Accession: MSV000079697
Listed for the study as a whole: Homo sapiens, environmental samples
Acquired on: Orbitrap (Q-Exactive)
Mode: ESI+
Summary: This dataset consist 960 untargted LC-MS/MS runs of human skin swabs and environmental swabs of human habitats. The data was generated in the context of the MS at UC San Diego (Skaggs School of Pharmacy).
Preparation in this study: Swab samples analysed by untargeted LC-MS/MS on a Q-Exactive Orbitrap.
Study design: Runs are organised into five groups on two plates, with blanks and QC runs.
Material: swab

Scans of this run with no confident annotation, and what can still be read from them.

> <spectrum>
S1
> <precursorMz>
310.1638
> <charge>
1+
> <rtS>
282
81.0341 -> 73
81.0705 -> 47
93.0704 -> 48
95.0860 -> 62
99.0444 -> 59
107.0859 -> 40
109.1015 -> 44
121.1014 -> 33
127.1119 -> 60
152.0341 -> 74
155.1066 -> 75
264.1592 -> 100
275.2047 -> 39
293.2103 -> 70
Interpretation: Losses from the precursor: CH2O2 to 264.1592, C8H13NO5 to 107.0859. Small ions: 155.1066 C9H15O2+, 127.1119 C8H15O+, 109.1015 C8H13+, 99.0444 C5H7O2+, 95.0860 C7H11+, 93.0704 C7H9+, 81.0705 C6H9+, 81.0341 C5H5O+. Candidate ion formulas, none certain: C16H24NO5+, score 0.67. Top candidate: [M+H]+ of C16H23NO5. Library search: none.

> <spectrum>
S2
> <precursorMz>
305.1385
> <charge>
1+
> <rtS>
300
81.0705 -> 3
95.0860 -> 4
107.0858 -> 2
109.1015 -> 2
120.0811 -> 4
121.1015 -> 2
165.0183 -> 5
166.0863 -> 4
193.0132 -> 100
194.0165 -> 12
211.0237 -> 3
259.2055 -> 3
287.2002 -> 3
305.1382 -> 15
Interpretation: Candidate ion formulas, none certain: C17H21O5+, score 0.50. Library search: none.

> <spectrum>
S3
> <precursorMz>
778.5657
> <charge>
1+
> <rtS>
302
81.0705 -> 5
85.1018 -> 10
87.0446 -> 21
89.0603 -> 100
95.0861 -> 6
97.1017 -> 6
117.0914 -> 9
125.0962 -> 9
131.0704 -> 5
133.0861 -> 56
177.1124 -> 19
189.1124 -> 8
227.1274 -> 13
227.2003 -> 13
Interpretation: Small ions: 133.0861 C6H13O3+, 125.0962 C8H13O+, 117.0914 C6H13O2+, 97.1017 C7H13+, 95.0861 C7H11+, 89.0603 C4H9O2+, 87.0446 C4H7O2+, 85.1018 C6H13+. No formula scored well. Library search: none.

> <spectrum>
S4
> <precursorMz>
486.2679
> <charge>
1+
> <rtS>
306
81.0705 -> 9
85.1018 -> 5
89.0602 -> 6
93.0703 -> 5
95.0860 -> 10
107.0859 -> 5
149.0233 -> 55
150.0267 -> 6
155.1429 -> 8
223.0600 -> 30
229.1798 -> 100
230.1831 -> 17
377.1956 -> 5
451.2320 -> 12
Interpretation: Losses from the precursor: H2O + NH3 to 451.2320. Small ions: 155.1429 C10H19O+, 95.0860 C7H11+, 89.0602 C4H9O2+, 81.0705 C6H9+. Candidate ion formulas, none certain: C24H40NO9+, score 0.15. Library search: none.

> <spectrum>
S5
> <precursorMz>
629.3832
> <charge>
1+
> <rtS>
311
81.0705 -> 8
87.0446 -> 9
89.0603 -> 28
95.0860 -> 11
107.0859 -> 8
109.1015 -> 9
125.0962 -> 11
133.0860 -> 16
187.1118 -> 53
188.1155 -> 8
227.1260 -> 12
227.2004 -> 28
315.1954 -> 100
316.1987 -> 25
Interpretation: Tentative composition C40H53O6+. This ion alone may not settle the call.

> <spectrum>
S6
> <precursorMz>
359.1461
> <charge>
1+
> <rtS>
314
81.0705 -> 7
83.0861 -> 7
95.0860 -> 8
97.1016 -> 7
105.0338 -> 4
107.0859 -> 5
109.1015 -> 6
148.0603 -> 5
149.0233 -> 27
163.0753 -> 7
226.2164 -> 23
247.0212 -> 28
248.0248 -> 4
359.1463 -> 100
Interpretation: Fragment formulas: 247.0212 C10H8NaO6+, 163.0753 C10H11O2+, 149.0233 C8H5O3+, 97.1016 C7H13+, 95.0860 C7H11+, 81.0705 C6H9+. Tentative composition C18H24NaO6+.

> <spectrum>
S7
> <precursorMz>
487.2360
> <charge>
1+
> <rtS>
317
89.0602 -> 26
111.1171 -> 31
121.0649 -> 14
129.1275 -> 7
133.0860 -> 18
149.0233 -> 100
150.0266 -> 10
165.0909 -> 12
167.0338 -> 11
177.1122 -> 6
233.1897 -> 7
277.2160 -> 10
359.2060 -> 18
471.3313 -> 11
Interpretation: Small ions: 133.0860 C6H13O3+, 129.1275 C8H17O+, 121.0649 C8H9O+, 111.1171 C8H15+, 89.0602 C4H9O2+. Candidate ion formulas, none certain: C24H39O8S+, score 0.78. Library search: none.

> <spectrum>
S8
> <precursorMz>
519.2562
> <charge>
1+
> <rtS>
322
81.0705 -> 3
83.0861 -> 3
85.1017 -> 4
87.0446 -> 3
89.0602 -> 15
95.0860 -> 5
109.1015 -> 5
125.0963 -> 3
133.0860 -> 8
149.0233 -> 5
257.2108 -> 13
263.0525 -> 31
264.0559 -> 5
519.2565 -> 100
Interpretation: Likely formula C26H40O9 ([M+Na]+, ion C26H40NaO9+).

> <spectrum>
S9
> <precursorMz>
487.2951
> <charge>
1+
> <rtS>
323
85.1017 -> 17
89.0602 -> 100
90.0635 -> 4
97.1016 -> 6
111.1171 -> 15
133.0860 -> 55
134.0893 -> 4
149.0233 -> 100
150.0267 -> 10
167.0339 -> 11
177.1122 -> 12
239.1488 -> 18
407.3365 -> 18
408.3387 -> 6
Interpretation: Main product ions: 149.0233 C8H5O3+, 89.0602 C4H9O2+. [M+H]+ of C22H46O9S; a weak lead is C12-alkyl-5-ethoxy-sulfate, CCCCCCCCCCCCOCCOCCOCCOCCOCCOS(=O)(=O)O or something close to it. Class: Organic sulfuric acids and derivatives.
Ranked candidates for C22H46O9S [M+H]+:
- C12-alkyl-5-ethoxy-sulfate, CCCCCCCCCCCCOCCOCCOCCOCCOCCOS(=O)(=O)O: 58%
- not listed: 42%

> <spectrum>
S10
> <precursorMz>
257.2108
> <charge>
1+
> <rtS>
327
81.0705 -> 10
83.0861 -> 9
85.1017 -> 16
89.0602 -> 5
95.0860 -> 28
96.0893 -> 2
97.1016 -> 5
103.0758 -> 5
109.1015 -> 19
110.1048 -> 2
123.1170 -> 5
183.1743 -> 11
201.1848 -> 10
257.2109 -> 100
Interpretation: Probably MG 12:0, C15H30O4, as [M+H-H2O]+.

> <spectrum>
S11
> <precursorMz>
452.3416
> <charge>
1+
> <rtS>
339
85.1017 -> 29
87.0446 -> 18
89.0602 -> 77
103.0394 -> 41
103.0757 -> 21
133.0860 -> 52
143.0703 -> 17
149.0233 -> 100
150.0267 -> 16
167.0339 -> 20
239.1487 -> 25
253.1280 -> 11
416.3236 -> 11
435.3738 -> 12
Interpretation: Small ions: 143.0703 C7H11O3+, 133.0860 C6H13O3+, 103.0757 C5H11O2+, 103.0394 C4H7O3+, 89.0602 C4H9O2+, 87.0446 C4H7O2+, 85.1017 C6H13+. Candidate ion formulas, none certain: C23H50NO5S+, score 0.08. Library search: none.
